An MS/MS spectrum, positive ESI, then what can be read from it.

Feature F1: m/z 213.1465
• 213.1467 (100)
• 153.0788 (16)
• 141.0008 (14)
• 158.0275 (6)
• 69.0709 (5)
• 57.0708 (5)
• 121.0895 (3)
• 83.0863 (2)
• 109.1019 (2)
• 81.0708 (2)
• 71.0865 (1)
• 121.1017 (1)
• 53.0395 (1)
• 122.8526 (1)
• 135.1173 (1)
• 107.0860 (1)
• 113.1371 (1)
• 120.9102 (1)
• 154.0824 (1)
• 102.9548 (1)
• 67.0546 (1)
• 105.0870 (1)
Small ions: 71.0865 C5H11+, 57.0708 C4H9+. Retention 34.5 min.

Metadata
Source given for the study: environmental samples
Material: fracking fluid
Method: hydroxyl derivatization
Study: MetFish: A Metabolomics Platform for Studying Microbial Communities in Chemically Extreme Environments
